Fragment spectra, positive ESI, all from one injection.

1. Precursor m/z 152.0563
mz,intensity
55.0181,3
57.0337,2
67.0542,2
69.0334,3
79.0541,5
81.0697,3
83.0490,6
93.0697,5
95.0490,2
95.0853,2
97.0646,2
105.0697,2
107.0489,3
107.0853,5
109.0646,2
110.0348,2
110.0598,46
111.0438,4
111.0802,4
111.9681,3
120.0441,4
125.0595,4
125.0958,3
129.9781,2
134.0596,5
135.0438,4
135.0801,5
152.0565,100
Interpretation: Tentative composition C5H6N5O+. Elutes at 24 s.

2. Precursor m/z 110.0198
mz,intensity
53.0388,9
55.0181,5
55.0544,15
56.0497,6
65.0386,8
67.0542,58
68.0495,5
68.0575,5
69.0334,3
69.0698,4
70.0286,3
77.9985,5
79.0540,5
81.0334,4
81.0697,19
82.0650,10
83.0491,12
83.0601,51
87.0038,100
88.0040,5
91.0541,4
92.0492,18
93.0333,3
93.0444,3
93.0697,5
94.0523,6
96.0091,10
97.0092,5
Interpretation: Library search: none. No confident formula. Small ions: 65.0386 C5H5+. Elutes at 25 s.

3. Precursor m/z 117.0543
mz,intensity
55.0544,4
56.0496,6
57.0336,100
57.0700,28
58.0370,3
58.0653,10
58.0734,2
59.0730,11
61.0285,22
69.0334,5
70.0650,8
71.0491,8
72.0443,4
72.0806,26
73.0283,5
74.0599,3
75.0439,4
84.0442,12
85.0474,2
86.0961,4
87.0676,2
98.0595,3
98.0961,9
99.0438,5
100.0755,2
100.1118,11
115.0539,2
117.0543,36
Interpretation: C5H9O3+; most likely C5H8O3 as [M+H]+. No structure assigned. (p = 0.84). Elutes at 25 s.
Fragment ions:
- 55.0544: C4H7+ (CH2O3 lost)
- 57.0336: C3H5O+ (C2H4O2 lost)
- 61.0285: C2H5O2+ (C3H4O lost)
- 69.0334: C4H5O+ (CH4O2 lost)
- 71.0491: C4H7O+ (CH2O2 lost)
- 73.0283: C3H5O2+ (C2H4O lost)
- 99.0438: C5H7O2+ (H2O lost)
- 117.0543: precursor

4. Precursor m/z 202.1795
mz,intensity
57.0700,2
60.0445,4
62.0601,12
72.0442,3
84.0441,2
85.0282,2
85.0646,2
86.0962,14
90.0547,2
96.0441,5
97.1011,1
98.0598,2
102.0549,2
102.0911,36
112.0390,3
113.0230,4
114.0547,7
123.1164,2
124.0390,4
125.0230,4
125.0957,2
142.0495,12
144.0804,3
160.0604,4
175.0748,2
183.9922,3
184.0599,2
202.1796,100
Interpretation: [M+H]+ of C11H23NO2; best candidate, uncertain: 4-Hydroxy-1-(2-hydroxyethyl)-2,2,6,6-tetramethylpiperidine, CC1(C)CC(O)CC(C)(C)N1CCO. (p = 0.53). Elutes at 27 s.
Fragment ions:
- 57.0700: C4H9+
- 60.0445: C2H6NO+
- 62.0601: C2H8NO+
- 72.0442: C3H6NO+
- 84.0441: C4H6NO+
- 85.0282: C4H5O2+
- 85.0646: C5H9O+
- 86.0962: C5H12N+
- 90.0547: C3H8NO2+
- 97.1011: C7H13+
- 98.0598: C5H8NO+
- 102.0549: C4H8NO2+
- 102.0911: C5H12NO+
- 123.1164: C9H15+ (C2H9NO2 lost)
- 125.0957: C8H13O+ (C3H11NO lost)
- 202.1796: precursor
Chance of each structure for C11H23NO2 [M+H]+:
- 0.53 4-Hydroxy-1-(2-hydroxyethyl)-2,2,6,6-tetramethylpiperidine, CC1(C)CC(O)CC(C)(C)N1CCO
- 0.47 not listed

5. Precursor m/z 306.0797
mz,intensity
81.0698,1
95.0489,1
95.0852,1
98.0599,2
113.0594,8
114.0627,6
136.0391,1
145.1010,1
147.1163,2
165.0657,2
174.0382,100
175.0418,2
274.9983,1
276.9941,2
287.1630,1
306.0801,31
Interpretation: [M+Na]+ of C10H13N5O5; probably Guanosine, Nc1nc2c(ncn2C2OC(CO)C(O)C2O)c(=O)[nH]1 or a near isomer. (p = 0.76). Elutes at 27 s.
Fragment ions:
- 113.0594: C6H9O2+
- 174.0382: C5H5N5NaO+
- 306.0801: precursor
Chance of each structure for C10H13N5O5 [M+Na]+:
- 0.38 Guanosine, Nc1nc2c(ncn2C2OC(CO)C(O)C2O)c(=O)[nH]1
- 0.62 not listed

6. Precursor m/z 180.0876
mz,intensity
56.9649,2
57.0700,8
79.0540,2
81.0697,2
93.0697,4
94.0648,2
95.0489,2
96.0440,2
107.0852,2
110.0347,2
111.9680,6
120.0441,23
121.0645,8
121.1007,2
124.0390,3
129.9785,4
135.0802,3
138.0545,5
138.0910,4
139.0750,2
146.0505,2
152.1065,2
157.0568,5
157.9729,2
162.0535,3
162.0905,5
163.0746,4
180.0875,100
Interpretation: Tentative composition C7H10N5O+. The call may need more than this one scan. Elutes at 28 s.

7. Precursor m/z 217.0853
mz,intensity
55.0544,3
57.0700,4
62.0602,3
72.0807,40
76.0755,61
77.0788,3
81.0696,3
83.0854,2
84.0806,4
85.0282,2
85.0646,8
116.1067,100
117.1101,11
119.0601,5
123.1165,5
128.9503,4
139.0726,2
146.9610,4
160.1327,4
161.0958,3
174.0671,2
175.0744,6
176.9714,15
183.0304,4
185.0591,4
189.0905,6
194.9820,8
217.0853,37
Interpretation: Tentative composition C13H13O3+. This ion alone may not settle the call. Elutes at 28 s.

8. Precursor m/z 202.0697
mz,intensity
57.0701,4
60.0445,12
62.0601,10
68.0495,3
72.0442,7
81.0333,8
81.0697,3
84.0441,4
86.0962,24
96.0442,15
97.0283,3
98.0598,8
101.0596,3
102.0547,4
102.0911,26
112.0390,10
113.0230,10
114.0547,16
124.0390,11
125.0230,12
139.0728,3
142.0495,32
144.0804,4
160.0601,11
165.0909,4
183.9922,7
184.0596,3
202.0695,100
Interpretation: Tentative composition C8H12NO5+. (p = 0.79). Elutes at 28 s.
Fragment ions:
- 57.0701: C4H9+
- 60.0445: C2H6NO+
- 62.0601: C2H8NO+
- 68.0495: C4H6N+
- 72.0442: C3H6NO+
- 81.0333: C5H5O+
- 81.0697: C6H9+
- 84.0441: C4H6NO+
- 86.0962: C5H12N+
- 96.0442: C5H6NO+
- 97.0283: C5H5O2+
- 98.0598: C5H8NO+
- 101.0596: C5H9O2+
- 102.0547: C4H8NO2+
- 102.0911: C5H12NO+ (C3O4 lost)
- 112.0390: C5H6NO2+ (C3H6O3 lost)
- 113.0230: C5H5O3+ (C3H7NO2 lost)
- 114.0547: C5H8NO2+ (C3H4O3 lost)
- 124.0390: C6H6NO2+ (C2H6O3 lost)
- 125.0230: C6H5O3+ (C2H7NO2 lost)
- 142.0495: C6H8NO3+ (C2H4O2 lost)
- 160.0601: C6H10NO4+ (C2H2O lost)
- 184.0596: C8H10NO4+ (H2O lost)
- 202.0695: precursor
Chance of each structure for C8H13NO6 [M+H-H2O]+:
- 0.17 CC(=O)NC1C(=O)OC(CO)C(O)C1O
- 0.83 not listed

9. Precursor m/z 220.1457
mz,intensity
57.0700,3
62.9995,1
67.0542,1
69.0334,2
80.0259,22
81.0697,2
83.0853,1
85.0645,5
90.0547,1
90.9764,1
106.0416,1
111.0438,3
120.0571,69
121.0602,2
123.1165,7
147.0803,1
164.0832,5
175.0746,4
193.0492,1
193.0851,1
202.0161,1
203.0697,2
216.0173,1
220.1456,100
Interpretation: C11H23ClNO+; most likely C11H22ClNO as [M+H]+. No structure assigned. (p = 0.79). Elutes at 29 s.
Fragment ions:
- 80.0259: C2H7ClN+
- 85.0645: C5H9O+
- 120.0571: C5H11ClN+
- 123.1165: C9H15+ (C2H8ClNO lost)
- 164.0832: C7H15ClNO+ (C4H8 lost)
- 220.1456: precursor
Chance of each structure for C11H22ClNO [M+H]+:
- 0.18 CC1(C)CC(O)CC(C)(C)N1CCCl (in silico)
- 0.82 not listed

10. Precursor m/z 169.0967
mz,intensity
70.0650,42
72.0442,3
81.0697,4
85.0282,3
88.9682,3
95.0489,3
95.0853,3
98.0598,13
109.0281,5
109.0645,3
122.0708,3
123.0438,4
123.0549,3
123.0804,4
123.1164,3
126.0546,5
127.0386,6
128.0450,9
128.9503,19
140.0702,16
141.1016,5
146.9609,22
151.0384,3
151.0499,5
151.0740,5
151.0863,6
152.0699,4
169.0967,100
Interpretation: [M+H]+ of C8H12N2O2; best candidate, uncertain: Cyclo(-Ala-Pro), CC1N=C(O)C2CCCN2C1=O. (p = 0.62). Elutes at 30 s.
Fragment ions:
- 70.0650: C4H8N+ (C4H5NO2 lost)
- 72.0442: C3H6NO+ (C5H7NO lost)
- 81.0697: C6H9+ (C2H4N2O2 lost)
- 85.0282: C4H5O2+ (C4H8N2 lost)
- 95.0489: C6H7O+ (C2H6N2O lost)
- 95.0853: C7H11+ (CH2N2O2 lost)
- 98.0598: C5H8NO+ (C3H5NO lost)
- 109.0281: C6H5O2+ (C2H8N2 lost)
- 109.0645: C7H9O+ (CH4N2O lost)
- 123.0438: C7H7O2+ (CH6N2 lost)
- 123.0549: C6H7N2O+ (C2H6O lost)
- 126.0546: C6H8NO2+ (C2H5N lost)
- 140.0702: C7H10NO2+ (CH3N lost)
- 141.1016: C7H13N2O+ (CO lost)
- 151.0863: C8H11N2O+ (H2O lost)
- 152.0699: C8H10NO2+ (NH3 lost)
- 169.0967: precursor
Chance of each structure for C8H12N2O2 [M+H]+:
- 0.62 Cyclo(-Ala-Pro), CC1N=C(O)C2CCCN2C1=O
- 0.38 not listed

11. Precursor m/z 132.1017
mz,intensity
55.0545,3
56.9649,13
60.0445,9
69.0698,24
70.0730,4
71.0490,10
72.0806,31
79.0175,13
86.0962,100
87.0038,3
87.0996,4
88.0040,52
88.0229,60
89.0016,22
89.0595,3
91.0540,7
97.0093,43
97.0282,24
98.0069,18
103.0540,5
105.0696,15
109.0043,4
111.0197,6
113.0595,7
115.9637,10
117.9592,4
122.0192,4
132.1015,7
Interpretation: Tentatively Leucine, CC(C)CC(N)C(=O)O or a related isomer (C6H13NO2, [M+H]+). Some main peaks are unassigned, so the spectrum may be mixed. Elutes at 31 s.

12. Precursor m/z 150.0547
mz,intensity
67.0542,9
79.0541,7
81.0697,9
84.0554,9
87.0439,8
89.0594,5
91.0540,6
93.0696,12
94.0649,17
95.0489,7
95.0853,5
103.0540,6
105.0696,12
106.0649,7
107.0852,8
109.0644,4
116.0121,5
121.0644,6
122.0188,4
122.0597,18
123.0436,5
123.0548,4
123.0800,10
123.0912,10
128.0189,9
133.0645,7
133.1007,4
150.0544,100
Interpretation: Tentative composition C8H8NO2+. Elutes at 31 s.

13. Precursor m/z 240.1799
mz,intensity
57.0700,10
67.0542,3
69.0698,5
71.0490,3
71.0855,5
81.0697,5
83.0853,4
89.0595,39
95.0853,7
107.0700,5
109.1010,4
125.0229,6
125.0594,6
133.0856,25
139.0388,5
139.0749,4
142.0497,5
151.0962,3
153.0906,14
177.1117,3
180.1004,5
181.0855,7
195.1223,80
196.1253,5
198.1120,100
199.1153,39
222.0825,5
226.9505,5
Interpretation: Tentative composition C10H26NO5+. A better scan would help confirm this. Some main peaks are unassigned, so the spectrum may be mixed. Elutes at 31 s.

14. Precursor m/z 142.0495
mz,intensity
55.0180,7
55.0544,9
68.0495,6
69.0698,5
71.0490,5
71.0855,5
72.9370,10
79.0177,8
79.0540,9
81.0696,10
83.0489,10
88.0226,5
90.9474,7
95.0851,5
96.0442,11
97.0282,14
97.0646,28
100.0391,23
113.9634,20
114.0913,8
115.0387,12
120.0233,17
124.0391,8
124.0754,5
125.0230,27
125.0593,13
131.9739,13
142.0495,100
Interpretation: The ion is C6H8NO3+. A better scan would help confirm this. Elutes at 31 s.

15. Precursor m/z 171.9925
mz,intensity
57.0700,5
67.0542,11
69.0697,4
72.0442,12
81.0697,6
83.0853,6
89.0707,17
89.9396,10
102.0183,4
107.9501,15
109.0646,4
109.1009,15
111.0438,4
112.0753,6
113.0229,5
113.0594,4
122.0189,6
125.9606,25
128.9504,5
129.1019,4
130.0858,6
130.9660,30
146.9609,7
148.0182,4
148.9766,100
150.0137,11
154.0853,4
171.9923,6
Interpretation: Reads as inorganic or metal-containing ion. (p = 0.80). Elutes at 33 s.

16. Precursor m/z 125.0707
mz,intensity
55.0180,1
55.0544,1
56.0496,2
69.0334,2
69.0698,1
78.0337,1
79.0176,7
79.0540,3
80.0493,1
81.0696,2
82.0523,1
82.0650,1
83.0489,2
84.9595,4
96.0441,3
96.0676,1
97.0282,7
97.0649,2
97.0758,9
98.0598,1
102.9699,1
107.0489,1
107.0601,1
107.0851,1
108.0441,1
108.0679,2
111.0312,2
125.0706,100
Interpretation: C6H9N2O+; most likely C6H8N2O as [M+H]+. No structure assigned. (p = 0.81). Elutes at 33 s.
Fragment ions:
- 55.0180: C3H3O+ (C3H6N2 lost)
- 55.0544: C4H7+ (C2H2N2O lost)
- 56.0496: C3H6N+ (C3H3NO lost)
- 69.0334: C4H5O+ (C2H4N2 lost)
- 69.0698: C5H9+ (CN2O lost)
- 78.0337: C5H4N+ (CH5NO lost)
- 79.0176: C5H3O+ (CH6N2 lost)
- 80.0493: C5H6N+ (CH3NO lost)
- 82.0650: C5H8N+ (HNCO lost)
- 83.0489: C5H7O+ (CH2N2 lost)
- 96.0441: C5H6NO+ (CH3N lost)
- 97.0758: C5H9N2+ (CO lost)
- 98.0598: C5H8NO+ (HCN lost)
- 107.0601: C6H7N2+ (H2O lost)
- 108.0441: C6H6NO+ (NH3 lost)
- 108.0679: C6H8N2+•
- 125.0706: precursor

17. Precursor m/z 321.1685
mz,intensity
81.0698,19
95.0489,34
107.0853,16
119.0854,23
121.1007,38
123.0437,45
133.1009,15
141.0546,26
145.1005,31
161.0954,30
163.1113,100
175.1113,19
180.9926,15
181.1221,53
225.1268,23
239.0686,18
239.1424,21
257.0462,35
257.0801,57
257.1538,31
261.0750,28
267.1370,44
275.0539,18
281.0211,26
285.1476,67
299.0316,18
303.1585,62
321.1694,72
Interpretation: C18H25O5+; most likely C18H24O5 as [M+H]+. No structure assigned. A better scan would help confirm this. (p = 0.81). Elutes at 34 s.
Fragment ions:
- 81.0698: C6H9+
- 95.0489: C6H7O+
- 107.0853: C8H11+
- 119.0854: C9H11+
- 121.1007: C9H13+
- 123.0437: C7H7O2+
- 133.1009: C10H13+
- 141.0546: C7H9O3+
- 145.1005: C11H13+
- 161.0954: C11H13O+
- 163.1113: C11H15O+
- 175.1113: C12H15O+
- 181.1221: C11H17O2+
- 225.1268: C16H17O+ (C2H8O4 lost)
- 239.1424: C17H19O+ (CH6O4 lost)
- 257.1538: C17H21O2+ (CH2O2 + H2O lost)
- 267.1370: C18H19O2+ (3 H2O lost)
- 285.1476: C18H21O3+ (2 H2O lost)
- 303.1585: C18H23O4+ (H2O lost)
- 321.1694: precursor

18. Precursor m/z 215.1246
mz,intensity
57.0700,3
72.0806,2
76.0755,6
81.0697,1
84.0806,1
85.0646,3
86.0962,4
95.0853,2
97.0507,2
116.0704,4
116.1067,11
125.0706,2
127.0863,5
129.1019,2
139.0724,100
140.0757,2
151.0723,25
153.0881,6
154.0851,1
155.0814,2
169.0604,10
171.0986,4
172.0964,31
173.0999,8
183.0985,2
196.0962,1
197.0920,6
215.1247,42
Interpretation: [M+H]+ of C7H14N6O2; best candidate, uncertain: 2-N,4-N-bis(methoxymethyl)-1,3,5-triazine-2,4,6-triamine, COCNc1nc(N)nc(NCOC)n1. (p = 0.65). Elutes at 35 s.
Fragment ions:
- 76.0755: C3H10NO+
- 215.1247: precursor
Chance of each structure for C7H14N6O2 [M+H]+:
- 0.65 2-N,4-N-bis(methoxymethyl)-1,3,5-triazine-2,4,6-triamine, COCNc1nc(N)nc(NCOC)n1
- 0.10 2-N,2-N-bis(methoxymethyl)-1,3,5-triazine-2,4,6-triamine, COCN(COC)c1nc(N)nc(N)n1
- 0.25 not listed

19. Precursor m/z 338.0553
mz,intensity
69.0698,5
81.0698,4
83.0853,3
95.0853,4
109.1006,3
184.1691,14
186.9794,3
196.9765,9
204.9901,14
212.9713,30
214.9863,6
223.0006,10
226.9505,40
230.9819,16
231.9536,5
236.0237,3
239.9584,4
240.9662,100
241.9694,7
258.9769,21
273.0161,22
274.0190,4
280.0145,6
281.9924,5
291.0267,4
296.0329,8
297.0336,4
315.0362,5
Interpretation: Probably not a sample metabolite as such: iron adduct ion, FeC13H18N2O5+. (p = 0.65). Elutes at 35 s.

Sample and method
Species: Alternaria
Acquired on: Q Exactive
Method: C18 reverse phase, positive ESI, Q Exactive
Material: fungal culture extract
Time: 3 weeks
Extract: ethyl acetate
Title: Chemical and Genetic Fungal Diversity
Tags: LCMS, ALTERNARIA
